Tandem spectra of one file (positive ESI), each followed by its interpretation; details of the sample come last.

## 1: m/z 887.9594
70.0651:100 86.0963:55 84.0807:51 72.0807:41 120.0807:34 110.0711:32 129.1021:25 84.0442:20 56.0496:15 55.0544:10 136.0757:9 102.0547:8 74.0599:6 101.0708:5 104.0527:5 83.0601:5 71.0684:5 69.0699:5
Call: Fragments with one fitting formula: 136.0757 C8H10NO+, 129.1021 C6H13N2O+, 120.0807 C8H10N+, 110.0711 C5H8N3+, 102.0547 C4H8NO2+, 101.0708 C4H9N2O+, 86.0963 C5H12N+, 84.0807 C5H10N+, 84.0442 C4H6NO+, 74.0599 C3H8NO+, 72.0807 C4H10N+, 70.0651 C4H8N+, 56.0496 C3H6N+, 55.0544 C4H7+. Commonly read as 120.0807 (phenylalanine immonium), 110.0711 (histidine immonium), 86.0963 (leucine or isoleucine immonium), though other structures fit. RT 311 s.

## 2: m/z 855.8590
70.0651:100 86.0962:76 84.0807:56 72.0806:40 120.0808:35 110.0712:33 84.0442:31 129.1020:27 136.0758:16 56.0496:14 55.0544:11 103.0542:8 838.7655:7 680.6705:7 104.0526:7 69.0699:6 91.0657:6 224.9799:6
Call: Fragments with one fitting formula: 136.0758 C8H10NO+, 129.1020 C6H13N2O+, 120.0808 C8H10N+, 110.0712 C5H8N3+, 103.0542 C8H7+, 86.0962 C5H12N+, 84.0807 C5H10N+, 84.0442 C4H6NO+, 72.0806 C4H10N+, 70.0651 C4H8N+, 69.0699 C5H9+, 56.0496 C3H6N+, 55.0544 C4H7+. Commonly read as 136.0758 (tyrosine immonium), 120.0808 (phenylalanine immonium), 110.0712 (histidine immonium), though other structures fit. RT 312 s.

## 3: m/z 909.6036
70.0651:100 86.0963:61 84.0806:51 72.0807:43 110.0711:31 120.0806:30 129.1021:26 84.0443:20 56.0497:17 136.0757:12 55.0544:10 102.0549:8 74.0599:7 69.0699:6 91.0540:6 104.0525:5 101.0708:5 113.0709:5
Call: Fragments with one fitting formula: 136.0757 C8H10NO+, 129.1021 C6H13N2O+, 120.0806 C8H10N+, 113.0709 C5H9N2O+, 110.0711 C5H8N3+, 102.0549 C4H8NO2+, 101.0708 C4H9N2O+, 91.0540 C7H7+, 86.0963 C5H12N+, 84.0806 C5H10N+, 84.0443 C4H6NO+, 74.0599 C3H8NO+, 72.0807 C4H10N+, 70.0651 C4H8N+, 69.0699 C5H9+, 56.0497 C3H6N+, 55.0544 C4H7+. Commonly read as 120.0806 (phenylalanine immonium), 110.0711 (histidine immonium), 86.0963 (leucine or isoleucine immonium), though other structures fit. RT 313 s.

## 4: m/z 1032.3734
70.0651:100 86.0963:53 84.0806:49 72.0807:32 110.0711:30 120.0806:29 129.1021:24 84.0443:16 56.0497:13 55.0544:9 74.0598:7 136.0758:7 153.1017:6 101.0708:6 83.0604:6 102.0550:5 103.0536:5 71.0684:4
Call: Fragments with one fitting formula: 153.1017 C8H13N2O+, 136.0758 C8H10NO+, 129.1021 C6H13N2O+, 120.0806 C8H10N+, 110.0711 C5H8N3+, 102.0550 C4H8NO2+, 101.0708 C4H9N2O+, 86.0963 C5H12N+, 84.0806 C5H10N+, 84.0443 C4H6NO+, 83.0604 C4H7N2+, 74.0598 C3H8NO+, 72.0807 C4H10N+, 70.0651 C4H8N+, 56.0497 C3H6N+, 55.0544 C4H7+. Commonly read as 120.0806 (phenylalanine immonium), 110.0711 (histidine immonium), 86.0963 (leucine or isoleucine immonium), though other structures fit. RT 313 s.

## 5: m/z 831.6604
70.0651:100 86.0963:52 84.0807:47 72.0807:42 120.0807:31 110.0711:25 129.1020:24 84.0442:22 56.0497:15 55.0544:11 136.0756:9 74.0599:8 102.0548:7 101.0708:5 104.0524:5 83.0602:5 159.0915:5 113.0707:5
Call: Fragments with one fitting formula: 159.0915 C10H11N2+, 136.0756 C8H10NO+, 129.1020 C6H13N2O+, 120.0807 C8H10N+, 110.0711 C5H8N3+, 102.0548 C4H8NO2+, 101.0708 C4H9N2O+, 86.0963 C5H12N+, 84.0807 C5H10N+, 84.0442 C4H6NO+, 83.0602 C4H7N2+, 74.0599 C3H8NO+, 72.0807 C4H10N+, 70.0651 C4H8N+, 56.0497 C3H6N+, 55.0544 C4H7+. Commonly read as 120.0807 (phenylalanine immonium), 110.0711 (histidine immonium), 86.0963 (leucine or isoleucine immonium), though other structures fit. RT 312 s.

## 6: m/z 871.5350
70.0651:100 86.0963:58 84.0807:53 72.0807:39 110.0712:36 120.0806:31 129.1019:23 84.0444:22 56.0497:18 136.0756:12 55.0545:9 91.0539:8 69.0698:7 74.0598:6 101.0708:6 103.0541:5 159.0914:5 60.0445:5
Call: Fragments with one fitting formula: 159.0914 C10H11N2+, 136.0756 C8H10NO+, 129.1019 C6H13N2O+, 120.0806 C8H10N+, 110.0712 C5H8N3+, 103.0541 C8H7+, 101.0708 C4H9N2O+, 91.0539 C7H7+, 86.0963 C5H12N+, 84.0807 C5H10N+, 84.0444 C4H6NO+, 74.0598 C3H8NO+, 72.0807 C4H10N+, 70.0651 C4H8N+, 69.0698 C5H9+, 60.0445 C2H6NO+, 56.0497 C3H6N+, 55.0545 C4H7+. Commonly read as 120.0806 (phenylalanine immonium), 110.0712 (histidine immonium), 86.0963 (leucine or isoleucine immonium), though other structures fit. RT 312 s.

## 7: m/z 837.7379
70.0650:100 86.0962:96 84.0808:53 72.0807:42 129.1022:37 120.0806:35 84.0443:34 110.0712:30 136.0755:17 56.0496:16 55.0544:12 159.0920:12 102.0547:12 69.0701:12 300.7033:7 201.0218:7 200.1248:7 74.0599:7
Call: Fragments with one fitting formula: 159.0920 C10H11N2+, 136.0755 C8H10NO+, 129.1022 C6H13N2O+, 120.0806 C8H10N+, 110.0712 C5H8N3+, 102.0547 C4H8NO2+, 86.0962 C5H12N+, 84.0808 C5H10N+, 84.0443 C4H6NO+, 74.0599 C3H8NO+, 72.0807 C4H10N+, 70.0650 C4H8N+, 69.0701 C5H9+, 56.0496 C3H6N+, 55.0544 C4H7+. Commonly read as 136.0755 (tyrosine immonium), 120.0806 (phenylalanine immonium), 110.0712 (histidine immonium), though other structures fit. RT 313 s.

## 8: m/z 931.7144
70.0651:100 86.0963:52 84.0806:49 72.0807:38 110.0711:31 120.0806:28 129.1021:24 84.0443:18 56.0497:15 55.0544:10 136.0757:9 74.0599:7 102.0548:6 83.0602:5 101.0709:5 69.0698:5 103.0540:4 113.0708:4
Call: Fragments with one fitting formula: 136.0757 C8H10NO+, 129.1021 C6H13N2O+, 120.0806 C8H10N+, 110.0711 C5H8N3+, 102.0548 C4H8NO2+, 101.0709 C4H9N2O+, 86.0963 C5H12N+, 84.0806 C5H10N+, 84.0443 C4H6NO+, 83.0602 C4H7N2+, 74.0599 C3H8NO+, 72.0807 C4H10N+, 70.0651 C4H8N+, 56.0497 C3H6N+, 55.0544 C4H7+. Commonly read as 120.0806 (phenylalanine immonium), 110.0711 (histidine immonium), 86.0963 (leucine or isoleucine immonium), though other structures fit. RT 311 s.

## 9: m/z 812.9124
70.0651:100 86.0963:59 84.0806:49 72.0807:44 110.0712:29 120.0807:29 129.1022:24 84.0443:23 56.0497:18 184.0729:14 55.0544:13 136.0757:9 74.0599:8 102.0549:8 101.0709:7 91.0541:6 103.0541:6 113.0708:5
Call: Fragments with one fitting formula: 136.0757 C8H10NO+, 129.1022 C6H13N2O+, 120.0807 C8H10N+, 110.0712 C5H8N3+, 103.0541 C8H7+, 102.0549 C4H8NO2+, 101.0709 C4H9N2O+, 91.0541 C7H7+, 86.0963 C5H12N+, 84.0806 C5H10N+, 84.0443 C4H6NO+, 74.0599 C3H8NO+, 72.0807 C4H10N+, 70.0651 C4H8N+, 56.0497 C3H6N+, 55.0544 C4H7+. Commonly read as 120.0807 (phenylalanine immonium), 110.0712 (histidine immonium), 84.0806 (lysine or pipecolate immonium), though other structures fit. RT 314 s.

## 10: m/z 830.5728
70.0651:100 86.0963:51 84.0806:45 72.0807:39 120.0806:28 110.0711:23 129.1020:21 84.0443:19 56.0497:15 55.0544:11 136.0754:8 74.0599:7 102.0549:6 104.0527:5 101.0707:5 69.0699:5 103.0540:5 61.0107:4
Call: Fragments with one fitting formula: 136.0754 C8H10NO+, 129.1020 C6H13N2O+, 120.0806 C8H10N+, 110.0711 C5H8N3+, 102.0549 C4H8NO2+, 86.0963 C5H12N+, 84.0806 C5H10N+, 84.0443 C4H6NO+, 74.0599 C3H8NO+, 72.0807 C4H10N+, 70.0651 C4H8N+, 56.0497 C3H6N+, 55.0544 C4H7+. Commonly read as 120.0806 (phenylalanine immonium), 110.0711 (histidine immonium), 86.0963 (leucine or isoleucine immonium), though other structures fit. RT 311 s.

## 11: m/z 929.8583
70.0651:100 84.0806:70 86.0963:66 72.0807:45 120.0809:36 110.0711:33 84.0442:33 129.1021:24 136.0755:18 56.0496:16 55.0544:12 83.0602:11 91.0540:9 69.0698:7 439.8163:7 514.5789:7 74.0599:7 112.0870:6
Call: Fragments with one fitting formula: 136.0755 C8H10NO+, 129.1021 C6H13N2O+, 120.0809 C8H10N+, 112.0870 C5H10N3+, 110.0711 C5H8N3+, 91.0540 C7H7+, 86.0963 C5H12N+, 84.0806 C5H10N+, 84.0442 C4H6NO+, 83.0602 C4H7N2+, 74.0599 C3H8NO+, 72.0807 C4H10N+, 70.0651 C4H8N+, 69.0698 C5H9+, 56.0496 C3H6N+, 55.0544 C4H7+. Commonly read as 136.0755 (tyrosine immonium), 120.0809 (phenylalanine immonium), 110.0711 (histidine immonium), though other structures fit. RT 313 s.

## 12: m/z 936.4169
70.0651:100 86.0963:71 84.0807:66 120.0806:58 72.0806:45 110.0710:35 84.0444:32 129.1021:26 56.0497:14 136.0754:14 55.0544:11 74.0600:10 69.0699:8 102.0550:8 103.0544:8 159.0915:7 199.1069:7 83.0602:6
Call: Fragments with one fitting formula: 159.0915 C10H11N2+, 136.0754 C8H10NO+, 129.1021 C6H13N2O+, 120.0806 C8H10N+, 110.0710 C5H8N3+, 103.0544 C8H7+, 102.0550 C4H8NO2+, 86.0963 C5H12N+, 84.0807 C5H10N+, 84.0444 C4H6NO+, 83.0602 C4H7N2+, 74.0600 C3H8NO+, 72.0806 C4H10N+, 70.0651 C4H8N+, 69.0699 C5H9+, 56.0497 C3H6N+, 55.0544 C4H7+. Commonly read as 120.0806 (phenylalanine immonium), 110.0710 (histidine immonium), 86.0963 (leucine or isoleucine immonium), though other structures fit. RT 313 s.

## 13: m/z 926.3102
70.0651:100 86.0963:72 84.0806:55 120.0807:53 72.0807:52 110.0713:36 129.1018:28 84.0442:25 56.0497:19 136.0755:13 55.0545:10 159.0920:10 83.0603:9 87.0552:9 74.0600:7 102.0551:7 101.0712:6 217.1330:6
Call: Fragments with one fitting formula: 159.0920 C10H11N2+, 136.0755 C8H10NO+, 129.1018 C6H13N2O+, 120.0807 C8H10N+, 110.0713 C5H8N3+, 102.0551 C4H8NO2+, 101.0712 C4H9N2O+, 87.0552 C3H7N2O+, 86.0963 C5H12N+, 84.0806 C5H10N+, 84.0442 C4H6NO+, 83.0603 C4H7N2+, 74.0600 C3H8NO+, 72.0807 C4H10N+, 70.0651 C4H8N+, 56.0497 C3H6N+, 55.0545 C4H7+. Commonly read as 120.0807 (phenylalanine immonium), 110.0713 (histidine immonium), 86.0963 (leucine or isoleucine immonium), though other structures fit. RT 313 s.

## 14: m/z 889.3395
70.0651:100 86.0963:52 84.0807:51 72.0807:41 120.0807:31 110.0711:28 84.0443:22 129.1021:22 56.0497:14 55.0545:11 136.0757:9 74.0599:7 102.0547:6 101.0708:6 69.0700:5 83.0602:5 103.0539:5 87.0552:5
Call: Fragments with one fitting formula: 136.0757 C8H10NO+, 129.1021 C6H13N2O+, 120.0807 C8H10N+, 110.0711 C5H8N3+, 102.0547 C4H8NO2+, 101.0708 C4H9N2O+, 86.0963 C5H12N+, 84.0807 C5H10N+, 84.0443 C4H6NO+, 83.0602 C4H7N2+, 74.0599 C3H8NO+, 72.0807 C4H10N+, 70.0651 C4H8N+, 69.0700 C5H9+, 56.0497 C3H6N+, 55.0545 C4H7+. Commonly read as 120.0807 (phenylalanine immonium), 110.0711 (histidine immonium), 86.0963 (leucine or isoleucine immonium), though other structures fit. RT 314 s.

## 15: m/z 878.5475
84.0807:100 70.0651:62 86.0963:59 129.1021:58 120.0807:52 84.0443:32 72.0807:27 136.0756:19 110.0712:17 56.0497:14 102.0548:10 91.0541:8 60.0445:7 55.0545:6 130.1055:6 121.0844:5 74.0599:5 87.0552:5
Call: Best ion formula, uncertain: C46H72N9O8+. Another ion of the same compound would help confirm this. RT 314 s.
Peak assignments: 55.0545 C4H7+; 56.0497 C3H6N+; 60.0445 C2H6NO+; 70.0651 C4H8N+; 72.0807 C4H10N+; 74.0599 C3H8NO+; 84.0443 C4H6NO+; 84.0807 C5H10N+; 86.0963 C5H12N+; 87.0552 C3H7N2O+; 91.0541 C7H7+; 102.0548 C4H8NO2+; 110.0712 C5H8N3+; 120.0807 C8H10N+; 129.1021 C6H13N2O+; 136.0756 C8H10NO+

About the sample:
Organism: Mus musculus
Acquired on: Q Exactive
Preparation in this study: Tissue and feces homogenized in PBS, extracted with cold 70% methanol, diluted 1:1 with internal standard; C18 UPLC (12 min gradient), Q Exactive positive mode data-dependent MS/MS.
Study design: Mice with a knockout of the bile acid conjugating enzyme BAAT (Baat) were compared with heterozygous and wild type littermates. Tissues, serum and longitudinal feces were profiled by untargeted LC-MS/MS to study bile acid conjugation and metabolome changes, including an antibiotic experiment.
Extract: 70% methanol
Genotype: Baat knockout
Material: kidney
Data set: BAAT knockout mouse metabolome
